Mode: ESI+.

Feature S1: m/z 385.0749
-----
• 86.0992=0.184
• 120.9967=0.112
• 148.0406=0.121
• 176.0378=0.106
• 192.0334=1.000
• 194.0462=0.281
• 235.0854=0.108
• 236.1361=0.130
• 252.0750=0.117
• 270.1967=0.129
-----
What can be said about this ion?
Formula: undetermined. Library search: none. RT = 2.0 min

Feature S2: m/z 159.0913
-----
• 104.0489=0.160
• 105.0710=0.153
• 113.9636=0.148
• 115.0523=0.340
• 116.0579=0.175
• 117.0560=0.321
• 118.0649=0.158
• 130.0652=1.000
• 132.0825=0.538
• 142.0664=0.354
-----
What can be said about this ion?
The ion is C10H11N2+. This scan alone may not settle the call. RT = 2.0 min

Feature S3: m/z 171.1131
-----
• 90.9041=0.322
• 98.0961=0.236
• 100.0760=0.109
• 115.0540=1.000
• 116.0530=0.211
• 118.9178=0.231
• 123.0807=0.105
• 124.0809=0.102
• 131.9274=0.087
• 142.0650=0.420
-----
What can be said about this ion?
Ion formula probably C8H15N2O2+. Some main peaks are unassigned, so the spectrum may be mixed. RT = 2.1 min

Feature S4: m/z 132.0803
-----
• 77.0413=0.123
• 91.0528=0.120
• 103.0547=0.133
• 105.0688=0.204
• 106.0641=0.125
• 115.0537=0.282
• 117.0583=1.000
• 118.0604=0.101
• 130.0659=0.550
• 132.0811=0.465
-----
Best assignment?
The ion is C9H10N+. This scan alone may not settle the call. RT = 2.1 min

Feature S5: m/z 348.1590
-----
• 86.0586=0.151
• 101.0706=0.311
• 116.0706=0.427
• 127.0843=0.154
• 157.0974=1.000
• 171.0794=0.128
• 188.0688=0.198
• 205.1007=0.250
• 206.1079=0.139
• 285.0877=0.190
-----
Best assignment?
Ion formula probably C14H26N3O5S+. This scan alone may not settle the call. (p = 0.72). RT = 2.1 min.
Candidates for C14H25N3O5S [M+H]+, with the chance of each: Thr-Met-Pro, CSCCC(NC(=O)C(N)C(C)O)C(=O)N1CCCC1C(=O)O 0.13 | CCN(C(=O)C(=O)N1CCN(CCO)CC1)C1CCS(=O)(=O)C1 0.03 | none of these 0.84
Annotated peaks: 101.0706 C4H9N2O+ | 116.0706 C5H10NO2+ | 157.0974 C7H13N2O2+ (loss of C7H13NO3S) | 171.0794 C12H11O+ (loss of C2H15N3O4S) | 205.1007 C8H17N2O2S+ (loss of C6H9NO3)

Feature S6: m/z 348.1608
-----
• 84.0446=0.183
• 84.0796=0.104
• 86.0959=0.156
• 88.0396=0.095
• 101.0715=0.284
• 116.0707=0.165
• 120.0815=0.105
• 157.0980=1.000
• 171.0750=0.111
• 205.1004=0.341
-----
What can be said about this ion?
Ion formula probably C14H26N3O5S+. This scan alone may not settle the call. (p = 0.68). RT = 2.1 min.
Candidates for C14H25N3O5S [M+H]+, with the chance of each: Thr-Met-Pro, CSCCC(NC(=O)C(N)C(C)O)C(=O)N1CCCC1C(=O)O 0.13 | CCN(C(=O)C(=O)N1CCN(CCO)CC1)C1CCS(=O)(=O)C1 0.03 | none of these 0.84
Annotated peaks: 84.0446 C4H6NO+ | 86.0959 C5H12N+ | 88.0396 C3H6NO2+ | 101.0715 C4H9N2O+ | 116.0707 C5H10NO2+ | 120.0815 C8H10N+ | 205.1004 C8H17N2O2S+ (loss of C6H9NO3)

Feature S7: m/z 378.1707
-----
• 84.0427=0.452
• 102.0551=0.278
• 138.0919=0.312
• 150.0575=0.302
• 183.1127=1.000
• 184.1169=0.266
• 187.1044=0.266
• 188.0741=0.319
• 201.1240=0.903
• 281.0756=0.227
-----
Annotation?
Ion formula probably C15H28N3O6S+. (p = 0.56). RT = 2.2 min.
Candidates for C15H27N3O6S [M+H]+, with the chance of each: Glu-Val-Met, CSCCC(NC(=O)C(NC(=O)C(N)CCC(=O)O)C(C)C)C(=O)O 0.19 | none of these 0.81
Annotated peaks: 102.0551 C4H8NO2+ | 138.0919 C8H12NO+ | 150.0575 C5H12NO2S+ | 183.1127 C9H15N2O2+ (loss of C6H13NO4S) | 188.0741 C8H14NO2S+ (loss of C7H14N2O4) | 201.1240 C9H17N2O3+ (loss of C6H11NO3S)

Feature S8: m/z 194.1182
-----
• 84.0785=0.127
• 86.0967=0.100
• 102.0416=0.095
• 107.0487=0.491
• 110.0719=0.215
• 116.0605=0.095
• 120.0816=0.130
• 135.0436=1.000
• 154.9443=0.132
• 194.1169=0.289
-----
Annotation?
C11H16NO2+; most likely C11H15NO2 as [M+H]+. No structure assigned. (p = 0.86). RT = 2.2 min.
Annotated peaks: 86.0967 C5H12N+ (loss of C6H4O2) | 107.0487 C7H7O+ (loss of C4H9NO) | 120.0816 C8H10N+ (loss of C3H6O2) | 135.0436 C8H7O2+ (loss of C3H9N) | 194.1169 C11H16NO2+ (precursor)

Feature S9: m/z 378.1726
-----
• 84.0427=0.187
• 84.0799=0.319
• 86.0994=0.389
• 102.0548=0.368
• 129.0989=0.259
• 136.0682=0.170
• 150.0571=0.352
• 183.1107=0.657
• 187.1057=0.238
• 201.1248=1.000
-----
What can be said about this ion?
Fragments with one fitting formula: 102.0548 C4H8NO2+, 84.0799 C5H10N+. Often a marker: 84.0799 (lysine or pipecolate immonium); isomers are possible. Formula: undetermined. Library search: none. RT = 2.2 min

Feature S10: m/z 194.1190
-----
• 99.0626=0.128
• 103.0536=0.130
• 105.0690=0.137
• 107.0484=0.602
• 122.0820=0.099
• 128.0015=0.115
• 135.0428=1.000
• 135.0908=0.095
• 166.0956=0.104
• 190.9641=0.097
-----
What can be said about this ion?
Formula: undetermined. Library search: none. RT = 2.2 min

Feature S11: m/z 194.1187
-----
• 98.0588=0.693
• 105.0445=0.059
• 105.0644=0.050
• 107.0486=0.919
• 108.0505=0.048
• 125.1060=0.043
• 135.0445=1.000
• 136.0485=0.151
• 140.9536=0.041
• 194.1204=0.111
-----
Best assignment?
The ion is C11H16NO2+. This scan alone may not settle the call. (p = 0.97). RT = 2.2 min.
Annotated peaks: 107.0486 C7H7O+ (loss of C4H9NO) | 135.0445 C8H7O2+ (loss of C3H9N)

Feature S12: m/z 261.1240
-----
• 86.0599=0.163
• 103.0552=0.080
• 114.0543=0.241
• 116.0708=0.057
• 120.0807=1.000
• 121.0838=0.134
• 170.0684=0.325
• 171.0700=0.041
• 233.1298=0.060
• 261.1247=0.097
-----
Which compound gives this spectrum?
[M+H]+ of C14H16N2O3; best candidate, uncertain: cyclo(Phe-4-Hyp), O=C1C(Cc2ccccc2)N=C(O)C2CC(O)CN12. (p = 0.70). RT = 2.6 min.
Candidates for C14H16N2O3 [M+H]+, with the chance of each: cyclo(Phe-4-Hyp), O=C1C(Cc2ccccc2)N=C(O)C2CC(O)CN12 0.70 | cyclo(-L-Phe-D-6-Hyp), O=C1C(Cc2ccccc2)N=C(O)C2(O)CCCN12 0.10 | none of these 0.20
Annotated peaks: 86.0599 C4H8NO+ (loss of C10H9NO2) | 114.0543 C5H8NO2+ (loss of C9H9NO) | 116.0708 C5H10NO2+ (loss of C9H7NO) | 120.0807 C8H10N+ (loss of C6H7NO3) | 170.0684 C7H10N2O3+• | 261.1247 C14H17N2O3+ (precursor)

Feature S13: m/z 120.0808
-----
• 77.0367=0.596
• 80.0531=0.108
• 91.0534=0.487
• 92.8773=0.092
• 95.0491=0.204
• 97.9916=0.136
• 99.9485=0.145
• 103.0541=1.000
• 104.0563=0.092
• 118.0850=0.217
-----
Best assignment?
The ion is C8H10N+. This scan alone may not settle the call. (p = 0.98). RT = 2.6 min.
Annotated peaks: 91.0534 C7H7+ (loss of CH3N) | 103.0541 C8H7+ (loss of NH3)

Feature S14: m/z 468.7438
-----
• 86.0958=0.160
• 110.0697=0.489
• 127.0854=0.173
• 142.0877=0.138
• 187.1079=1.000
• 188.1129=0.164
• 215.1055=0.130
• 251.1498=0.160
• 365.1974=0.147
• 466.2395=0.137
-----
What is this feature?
Fragments with one fitting formula: 86.0958 C5H12N+. Often a marker: 86.0958 (leucine or isoleucine immonium); isomers are possible. Formula: undetermined. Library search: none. RT = 2.6 min

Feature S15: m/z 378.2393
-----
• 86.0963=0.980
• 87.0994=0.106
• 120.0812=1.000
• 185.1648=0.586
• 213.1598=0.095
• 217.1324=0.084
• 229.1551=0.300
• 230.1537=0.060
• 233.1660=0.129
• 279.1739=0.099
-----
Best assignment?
[M+H]+ of C20H31N3O4; a weak lead is Phe-Leu-Val, CC(C)CC(NC(=O)C(N)Cc1ccccc1)C(=O)NC(C(=O)O)C(C)C or something close to it. (p = 0.51). RT = 2.7 min.
Annotated peaks: 86.0963 C5H12N+ | 120.0812 C8H10N+ | 185.1648 C10H21N2O+ (loss of C10H11NO3) | 213.1598 C11H21N2O2+ (loss of C9H11NO2) | 217.1324 C13H17N2O+ (loss of C7H15NO3) | 229.1551 C11H21N2O3+ (loss of C9H11NO) | 230.1537 C15H20NO+ (loss of C5H12N2O3)

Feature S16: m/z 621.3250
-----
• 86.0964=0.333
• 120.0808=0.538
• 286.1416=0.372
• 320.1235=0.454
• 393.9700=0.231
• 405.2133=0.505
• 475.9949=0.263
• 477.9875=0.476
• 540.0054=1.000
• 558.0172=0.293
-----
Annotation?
C29H45N6O9+; most likely C29H44N6O9 as [M+H]+. No structure assigned. Some main peaks are unassigned, so the spectrum may be mixed. RT = 2.7 min

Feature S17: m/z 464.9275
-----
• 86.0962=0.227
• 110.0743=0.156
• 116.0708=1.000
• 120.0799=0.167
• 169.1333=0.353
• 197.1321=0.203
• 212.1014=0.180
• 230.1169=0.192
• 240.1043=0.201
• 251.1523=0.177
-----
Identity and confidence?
Fragments with one fitting formula: 120.0799 C8H10N+, 116.0708 C5H10NO2+, 86.0962 C5H12N+. Often a marker: 120.0799 (phenylalanine immonium), 86.0962 (leucine or isoleucine immonium); isomers are possible. Formula: undetermined. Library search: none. RT = 2.7 min

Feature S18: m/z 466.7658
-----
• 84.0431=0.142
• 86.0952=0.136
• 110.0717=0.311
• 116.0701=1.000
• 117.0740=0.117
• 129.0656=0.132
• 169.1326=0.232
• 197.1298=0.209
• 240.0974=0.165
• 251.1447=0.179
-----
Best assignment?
Fragments with one fitting formula: 129.0656 C5H9N2O2+, 116.0701 C5H10NO2+. Formula: undetermined. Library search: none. RT = 2.7 min

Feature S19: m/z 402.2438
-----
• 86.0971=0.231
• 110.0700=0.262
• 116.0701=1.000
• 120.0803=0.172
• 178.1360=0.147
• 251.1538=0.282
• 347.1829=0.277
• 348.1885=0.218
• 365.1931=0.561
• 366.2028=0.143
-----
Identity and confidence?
Ion formula probably C19H36N3O4S+. This scan alone may not settle the call. (p = 0.69). RT = 2.8 min.
Candidates for C19H35N3O4S [M+H]+, with the chance of each: N-Acetylleucyl-leucyl-methioninal, CSCCC(C=O)NC(=O)C(CC(C)C)NC(=O)C(CC(C)C)NC(C)=O 0.29 | none of these 0.71
Annotated peaks: 86.0971 C5H12N+ | 116.0701 C5H10NO2+ | 120.0803 C8H10N+ | 178.1360 C7H20N3S+ | 251.1538 C17H19N2+ (loss of C2H17NO4S)

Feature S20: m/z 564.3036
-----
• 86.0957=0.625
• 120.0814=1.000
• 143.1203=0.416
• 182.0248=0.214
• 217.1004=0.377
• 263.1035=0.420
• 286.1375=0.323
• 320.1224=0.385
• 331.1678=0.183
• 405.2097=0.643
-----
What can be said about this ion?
Ion formula probably C27H42N5O8+. (p = 0.73). RT = 2.8 min.
Annotated peaks: 86.0957 C5H12N+ | 120.0814 C8H10N+ | 217.1004 C17H13+ | 263.1035 C13H15N2O4+ | 320.1224 C15H18N3O5+ | 405.2097 C17H31N3O8+•

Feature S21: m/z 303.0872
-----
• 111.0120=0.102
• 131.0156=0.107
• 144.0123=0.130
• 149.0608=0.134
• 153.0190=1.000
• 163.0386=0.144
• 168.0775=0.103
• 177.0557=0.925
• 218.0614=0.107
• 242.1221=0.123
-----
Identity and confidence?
The ion is C16H15O6+. RT = 2.9 min

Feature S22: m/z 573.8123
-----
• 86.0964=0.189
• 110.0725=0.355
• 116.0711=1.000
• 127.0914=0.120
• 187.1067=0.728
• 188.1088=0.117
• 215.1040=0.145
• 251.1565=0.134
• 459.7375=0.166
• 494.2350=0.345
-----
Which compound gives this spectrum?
Fragments with one fitting formula: 116.0711 C5H10NO2+, 86.0964 C5H12N+. Often a marker: 86.0964 (leucine or isoleucine immonium); isomers are possible. Formula: undetermined. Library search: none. RT = 2.9 min

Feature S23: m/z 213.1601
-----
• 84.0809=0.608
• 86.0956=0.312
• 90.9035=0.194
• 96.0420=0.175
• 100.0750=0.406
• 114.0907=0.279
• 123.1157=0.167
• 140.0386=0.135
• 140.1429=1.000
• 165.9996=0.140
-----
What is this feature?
Ion formula probably C11H21N2O2+. (p = 0.88). RT = 2.9 min.
Candidates for C11H20N2O2 [M+H]+, with the chance of each: 3-[(2S)-butan-2-yl]-6-propan-2-ylpiperazine-2,5-dione, CCC(C)C1NC(=O)C(C(C)C)NC1=O 0.14 | 1,4'-Bipiperidine-1'-carboxylic acid, O=C(O)N1CCC(N2CCCCC2)CC1 0.07 | none of these 0.79
Annotated peaks: 84.0809 C5H10N+ (loss of C6H11NO2) | 86.0956 C5H12N+ (loss of C6H9NO2) | 100.0750 C5H10NO+ (loss of C6H11NO) | 114.0907 C6H12NO+ (loss of C5H9NO) | 140.1429 C9H18N+ (loss of C2H3NO2)

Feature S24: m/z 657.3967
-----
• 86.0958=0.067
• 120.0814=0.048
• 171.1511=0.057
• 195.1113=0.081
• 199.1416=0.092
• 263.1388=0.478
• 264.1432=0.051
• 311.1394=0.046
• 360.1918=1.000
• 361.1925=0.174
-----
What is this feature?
[M+H]+ of C34H52N6O7; a weak lead is CC(C)C(N)C(=O)NC(C(=O)NC(C(=O)N1CCCC1C(=O)N1CCCC1C(=O)NC(Cc1ccccc1)C(=O)O)C(C)C)C(C)C or something close to it. (p = 0.66). RT = 2.9 min.
Candidates for C34H52N6O7 [M+H]+, with the chance of each: CC(C)C(N)C(=O)NC(C(=O)NC(C(=O)N1CCCC1C(=O)N1CCCC1C(=O)NC(Cc1ccccc1)C(=O)O)C(C)C)C(C)C 0.66 | none of these 0.34
Annotated peaks: 86.0958 C5H12N+ | 120.0814 C8H10N+ | 263.1388 C14H19N2O3+ | 311.1394 C18H19N2O3+ | 360.1918 C19H26N3O4+

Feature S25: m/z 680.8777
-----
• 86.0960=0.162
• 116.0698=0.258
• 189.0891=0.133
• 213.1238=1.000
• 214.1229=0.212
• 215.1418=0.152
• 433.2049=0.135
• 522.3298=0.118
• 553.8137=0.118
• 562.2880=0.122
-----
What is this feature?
Fragments with one fitting formula: 116.0698 C5H10NO2+, 86.0960 C5H12N+. Often a marker: 86.0960 (leucine or isoleucine immonium); isomers are possible. Formula: undetermined. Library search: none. RT = 3.0 min

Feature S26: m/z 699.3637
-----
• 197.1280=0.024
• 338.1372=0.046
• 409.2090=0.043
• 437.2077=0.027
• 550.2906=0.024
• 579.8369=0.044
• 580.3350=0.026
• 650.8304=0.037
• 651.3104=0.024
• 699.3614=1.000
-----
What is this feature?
Formula: undetermined. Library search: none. RT = 3.0 min

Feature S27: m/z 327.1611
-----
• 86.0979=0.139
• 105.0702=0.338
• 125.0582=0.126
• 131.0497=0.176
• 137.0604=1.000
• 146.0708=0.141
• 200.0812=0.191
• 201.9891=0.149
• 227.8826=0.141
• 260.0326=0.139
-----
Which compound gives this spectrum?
Fragments with one fitting formula: 146.0708 C8H8N3+, 137.0604 C8H9O2+, 105.0702 C8H9+. Formula: undetermined. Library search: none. RT = 3.1 min

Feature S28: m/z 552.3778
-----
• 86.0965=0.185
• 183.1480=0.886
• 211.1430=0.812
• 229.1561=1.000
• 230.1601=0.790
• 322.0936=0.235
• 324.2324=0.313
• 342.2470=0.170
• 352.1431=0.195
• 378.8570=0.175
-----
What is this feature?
Ion formula probably C28H50N5O6+. This scan alone may not settle the call. RT = 3.1 min

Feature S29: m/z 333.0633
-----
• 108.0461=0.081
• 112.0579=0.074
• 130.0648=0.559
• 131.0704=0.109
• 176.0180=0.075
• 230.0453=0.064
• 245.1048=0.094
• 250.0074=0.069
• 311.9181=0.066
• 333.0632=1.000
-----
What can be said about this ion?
Ion formula probably C12H14N4NaO4S+. This ion alone may not settle the call. RT = 3.4 min

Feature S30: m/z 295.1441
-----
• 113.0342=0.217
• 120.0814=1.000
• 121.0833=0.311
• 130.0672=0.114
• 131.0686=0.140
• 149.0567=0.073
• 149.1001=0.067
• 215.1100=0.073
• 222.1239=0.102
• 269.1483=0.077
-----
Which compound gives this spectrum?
C18H19N2O2+; most likely C18H18N2O2 as [M+H]+. No structure assigned. (p = 0.76). RT = 3.5 min.
Annotated peaks: 113.0342 C4H5N2O2+ (loss of C14H14) | 120.0814 C8H10N+ (loss of C10H9NO2)

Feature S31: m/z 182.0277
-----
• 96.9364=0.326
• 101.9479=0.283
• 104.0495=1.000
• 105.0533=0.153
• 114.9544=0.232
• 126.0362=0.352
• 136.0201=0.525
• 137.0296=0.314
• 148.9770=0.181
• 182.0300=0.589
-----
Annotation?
Fragments with one fitting formula: 104.0495 C7H6N+. Formula: undetermined. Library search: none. RT = 3.8 min

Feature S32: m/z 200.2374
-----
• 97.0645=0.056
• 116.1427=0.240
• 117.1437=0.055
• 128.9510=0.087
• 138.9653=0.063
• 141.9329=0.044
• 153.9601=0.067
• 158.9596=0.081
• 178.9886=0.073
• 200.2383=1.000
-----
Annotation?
Ion formula probably C13H30N+. RT = 3.8 min

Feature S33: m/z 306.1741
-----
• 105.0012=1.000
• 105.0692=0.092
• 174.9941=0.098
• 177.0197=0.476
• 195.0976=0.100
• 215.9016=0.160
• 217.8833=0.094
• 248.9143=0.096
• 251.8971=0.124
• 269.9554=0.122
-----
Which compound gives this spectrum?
Ion formula probably C14H28NO4S+. This scan alone may not settle the call. (p = 0.75). RT = 3.9 min.
Annotated peaks: 105.0012 C3H5O2S+ | 105.0692 C8H9+

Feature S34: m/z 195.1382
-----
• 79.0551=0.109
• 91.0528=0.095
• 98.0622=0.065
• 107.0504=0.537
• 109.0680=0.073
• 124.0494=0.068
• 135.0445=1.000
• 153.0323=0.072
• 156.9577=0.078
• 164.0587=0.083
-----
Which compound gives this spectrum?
Ion formula probably C12H19O2+. Some main peaks are unassigned, so the spectrum may be mixed. RT = 4.1 min

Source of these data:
Source given for the study: multiple bacteria species
Acquired on: maXis
Material: bacterial culture
Extract: methanol
Time: 72 h anaerobic incubation
Medium: fecal culture medium with bile salts
Method: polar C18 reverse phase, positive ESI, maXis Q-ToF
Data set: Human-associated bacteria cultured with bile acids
